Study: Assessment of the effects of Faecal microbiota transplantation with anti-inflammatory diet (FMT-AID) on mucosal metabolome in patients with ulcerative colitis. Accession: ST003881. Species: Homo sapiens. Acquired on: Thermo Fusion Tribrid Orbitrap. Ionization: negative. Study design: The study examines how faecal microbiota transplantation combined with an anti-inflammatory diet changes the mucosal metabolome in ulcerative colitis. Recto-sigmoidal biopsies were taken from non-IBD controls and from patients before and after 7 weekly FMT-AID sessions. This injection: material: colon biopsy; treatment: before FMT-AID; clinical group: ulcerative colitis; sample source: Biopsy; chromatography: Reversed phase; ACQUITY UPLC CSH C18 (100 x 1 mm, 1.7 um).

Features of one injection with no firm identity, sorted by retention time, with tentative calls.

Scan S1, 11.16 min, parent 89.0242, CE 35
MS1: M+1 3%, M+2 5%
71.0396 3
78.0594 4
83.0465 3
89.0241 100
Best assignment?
Composition C3H5O3-; not identified further. This scan alone may not settle the call.

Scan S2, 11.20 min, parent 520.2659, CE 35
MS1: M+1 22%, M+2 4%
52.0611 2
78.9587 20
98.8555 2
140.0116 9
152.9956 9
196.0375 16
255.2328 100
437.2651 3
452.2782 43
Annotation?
Likely the lipid LPE 16:0 (C21H44NO7P, [M-H+HCOONa]-). This ion alone may not settle the call. Confidence 0.72.
Assigned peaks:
m/z 78.9587 O3P-
m/z 255.2328 C16H31O2-
m/z 452.2782 C21H43NO7P- (loss of CHNaO2)

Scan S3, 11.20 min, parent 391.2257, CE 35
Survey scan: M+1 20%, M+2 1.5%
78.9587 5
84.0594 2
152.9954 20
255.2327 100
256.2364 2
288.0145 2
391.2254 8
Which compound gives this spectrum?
[M-H]- of C19H37O6P; a weak lead is CPA(16:0/0:0), CCCCCCCCCCCCCCCC(=O)OCC1COP(=O)(O)O1 or something close to it. Likely class: Glycerophospholipids. Confidence 0.62.
Candidates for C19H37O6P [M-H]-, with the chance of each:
CPA(16:0/0:0), CCCCCCCCCCCCCCCC(=O)OCC1COP(=O)(O)O1, p=62%
something else, p=38%
Assigned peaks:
m/z 78.9587 O3P-
m/z 152.9954 C3H6O5P-
m/z 255.2327 C16H31O2-
m/z 391.2254 C19H36O6P- precursor

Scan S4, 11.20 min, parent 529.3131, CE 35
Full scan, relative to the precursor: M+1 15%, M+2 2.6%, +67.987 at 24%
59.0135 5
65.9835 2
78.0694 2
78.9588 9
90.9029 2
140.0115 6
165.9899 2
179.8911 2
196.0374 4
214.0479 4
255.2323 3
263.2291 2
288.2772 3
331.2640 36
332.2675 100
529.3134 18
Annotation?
Tentative composition C27H47NO7P-. The selected precursor is its M+1 isotope peak.

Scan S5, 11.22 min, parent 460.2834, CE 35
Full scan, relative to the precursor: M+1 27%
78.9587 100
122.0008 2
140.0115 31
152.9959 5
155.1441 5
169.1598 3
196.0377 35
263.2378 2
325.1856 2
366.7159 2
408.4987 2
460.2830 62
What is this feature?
Tentatively the lipid LPE O-18:3 (C23H44NO6P, [M-H]-). Confidence 0.60.
Assigned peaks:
m/z 78.9587 O3P-
m/z 140.0115 C2H7NO4P-
m/z 152.9959 C3H6O5P-
m/z 155.1441 C10H19O-
m/z 196.0377 C5H11NO5P-
m/z 460.2830 C23H43NO6P- precursor

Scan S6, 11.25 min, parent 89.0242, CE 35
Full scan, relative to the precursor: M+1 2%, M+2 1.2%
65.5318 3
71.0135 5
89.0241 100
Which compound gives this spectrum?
C3H5O3-; most likely C3H6O3 as [M-H]-. No structure assigned. This scan alone may not settle the call. Confidence 0.92.
Candidates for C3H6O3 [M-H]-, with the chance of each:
Lactic acid, CC(O)C(=O)O, p=30%
Glyceraldehyde, O=CC(O)CO, p=21%
something else, p=49%
Assigned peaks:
m/z 71.0135 C3H3O2- (loss of H2O)
m/z 89.0241 C3H5O3- precursor

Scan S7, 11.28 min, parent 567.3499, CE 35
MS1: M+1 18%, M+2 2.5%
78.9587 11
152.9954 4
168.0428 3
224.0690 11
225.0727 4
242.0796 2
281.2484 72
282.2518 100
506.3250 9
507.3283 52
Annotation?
Composition C27H53NO9P-; not identified further. The selected precursor is its M+1 isotope peak.

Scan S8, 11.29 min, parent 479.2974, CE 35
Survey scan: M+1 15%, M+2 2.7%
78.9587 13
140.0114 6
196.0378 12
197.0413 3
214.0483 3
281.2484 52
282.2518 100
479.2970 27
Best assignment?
Composition C23H45NO7P-; not identified further. The selected precursor is its M+1 isotope peak.

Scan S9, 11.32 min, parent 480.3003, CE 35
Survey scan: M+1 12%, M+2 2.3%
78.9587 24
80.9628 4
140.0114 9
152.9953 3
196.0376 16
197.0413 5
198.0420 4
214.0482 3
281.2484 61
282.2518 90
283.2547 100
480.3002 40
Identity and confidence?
Likely the lipid LPE 18:1 (C23H46NO7P, [M-H]-). The selected precursor is its M+2 isotope peak. Confidence 0.77.

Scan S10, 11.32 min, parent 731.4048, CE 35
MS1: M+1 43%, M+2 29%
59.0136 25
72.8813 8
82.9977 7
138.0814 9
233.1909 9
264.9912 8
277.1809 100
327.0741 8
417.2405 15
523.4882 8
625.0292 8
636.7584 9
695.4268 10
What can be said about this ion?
[M+Cl]- of C40H60N2O8; best candidate, uncertain: Antioxidant 697, CC(C)(C)c1cc(CCC(=O)OCCNC(=O)C(=O)NCCOC(=O)CCc2cc(C(C)(C)C)c(O)c(C(C)(C)C)c2)cc(C(C)(C)C)c1O. Confidence 0.68.
Candidates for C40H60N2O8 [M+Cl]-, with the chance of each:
Antioxidant 697, CC(C)(C)c1cc(CCC(=O)OCCNC(=O)C(=O)NCCOC(=O)CCc2cc(C(C)(C)C)c(O)c(C(C)(C)C)c2)cc(C(C)(C)C)c1O, p=68%
something else, p=32%
Assigned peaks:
m/z 59.0136 C2H3O2-
m/z 82.9977 H3O5-
m/z 233.1909 C16H25O-
m/z 264.9912 C12H6ClO5-
m/z 277.1809 C17H25O3-
m/z 327.0741 C14H16ClN2O5-
m/z 417.2405 C22H38ClO5-
m/z 695.4268 C40H59N2O8- (loss of HCl)

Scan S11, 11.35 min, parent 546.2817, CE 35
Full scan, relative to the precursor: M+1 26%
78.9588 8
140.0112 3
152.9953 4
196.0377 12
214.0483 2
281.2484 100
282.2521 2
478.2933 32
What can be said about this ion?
Tentatively the lipid LPE 18:1 (C23H46NO7P, [M-H+HCOONa]-). This ion alone may not settle the call. Confidence 0.52.
Assigned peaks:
m/z 78.9588 O3P-
m/z 281.2484 C18H33O2-
m/z 478.2933 C23H45NO7P- (loss of CHNaO2)

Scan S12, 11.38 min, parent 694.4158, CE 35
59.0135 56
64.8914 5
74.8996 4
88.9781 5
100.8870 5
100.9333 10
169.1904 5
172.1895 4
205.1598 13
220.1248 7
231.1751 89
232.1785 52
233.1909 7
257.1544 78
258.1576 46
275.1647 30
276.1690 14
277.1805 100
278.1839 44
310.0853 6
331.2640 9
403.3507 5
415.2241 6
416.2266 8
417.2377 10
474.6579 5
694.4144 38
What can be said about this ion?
C40H57N2O8-; most likely C40H58N2O8 as [M-H]-. No structure assigned. Likely class: Carboxylic acids and derivatives. The selected precursor is its M+1 isotope peak. Confidence 0.89.

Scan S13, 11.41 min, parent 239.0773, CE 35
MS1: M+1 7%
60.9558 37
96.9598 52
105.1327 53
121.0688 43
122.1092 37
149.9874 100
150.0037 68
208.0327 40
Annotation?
Tentative composition C8H15O8-. This scan alone may not settle the call. Much of the strong signal is not assigned to this ion.

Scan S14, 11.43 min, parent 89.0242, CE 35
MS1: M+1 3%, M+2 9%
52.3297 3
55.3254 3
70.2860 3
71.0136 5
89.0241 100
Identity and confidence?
Composition C3H5O3-; not identified further. This scan alone may not settle the call.

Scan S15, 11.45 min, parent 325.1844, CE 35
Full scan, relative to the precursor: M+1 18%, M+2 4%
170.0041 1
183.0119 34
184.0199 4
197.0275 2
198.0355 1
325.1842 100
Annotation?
[M-H]- of C18H30O3S; a weak lead is 4-dodecan-6-ylbenzenesulfonic acid, CCCCCCC(CCCCC)c1ccc(S(=O)(=O)O)cc1 or something close to it. Confidence 0.52.
Candidates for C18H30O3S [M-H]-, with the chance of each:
4-dodecan-3-ylbenzenesulfonic acid, CCCCCCCCCC(CC)c1ccc(S(=O)(=O)O)cc1, p=30%
4-dodecan-2-ylbenzenesulfonic acid, CCCCCCCCCCC(C)c1ccc(S(=O)(=O)O)cc1, p=9%
4-dodecan-6-ylbenzenesulfonic acid, CCCCCCC(CCCCC)c1ccc(S(=O)(=O)O)cc1, p=3%
4-(4,6,8-trimethylnonan-3-yl)benzenesulfonic acid, CCC(c1ccc(S(=O)(=O)O)cc1)C(C)CC(C)CC(C)C, p=3%
something else, p=55%
Assigned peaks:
m/z 183.0119 C8H7O3S-
m/z 184.0199 C8H8O3S-•
m/z 197.0275 C9H9O3S-
m/z 325.1842 C18H29O3S- precursor

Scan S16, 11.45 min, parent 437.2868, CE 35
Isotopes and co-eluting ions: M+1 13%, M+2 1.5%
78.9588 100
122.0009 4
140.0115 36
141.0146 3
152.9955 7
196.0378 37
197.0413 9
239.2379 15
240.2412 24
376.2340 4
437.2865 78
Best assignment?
Composition C21H43NO6P-; not identified further. The selected precursor is its M+1 isotope peak. Confidence 0.98.

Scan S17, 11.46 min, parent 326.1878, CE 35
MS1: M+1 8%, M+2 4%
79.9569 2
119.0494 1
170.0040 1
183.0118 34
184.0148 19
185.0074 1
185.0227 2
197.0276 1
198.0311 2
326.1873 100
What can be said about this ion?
[M-H]- of C18H30O3S; a weak lead is 4-dodecan-6-ylbenzenesulfonic acid, CCCCCCC(CCCCC)c1ccc(S(=O)(=O)O)cc1 or something close to it. The selected precursor is its M+1 isotope peak. Confidence 0.51.

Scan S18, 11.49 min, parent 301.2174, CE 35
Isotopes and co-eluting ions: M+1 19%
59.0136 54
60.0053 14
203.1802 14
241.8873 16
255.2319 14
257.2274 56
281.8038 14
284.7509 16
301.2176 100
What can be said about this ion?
C20H29O2-; most likely C20H30O2 as [M-H]-. No structure assigned. This scan alone may not settle the call. Confidence 0.85.
Assigned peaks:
m/z 59.0136 C2H3O2-
m/z 203.1802 C15H23- (loss of C5H6O2)
m/z 257.2274 C19H29- (loss of CO2)
m/z 301.2176 C20H29O2- precursor

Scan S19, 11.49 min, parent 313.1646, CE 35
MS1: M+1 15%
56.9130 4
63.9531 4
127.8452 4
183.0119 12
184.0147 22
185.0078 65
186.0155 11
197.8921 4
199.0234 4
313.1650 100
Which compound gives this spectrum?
Tentative composition C17H27O3S-. The selected precursor is its M+2 isotope peak.
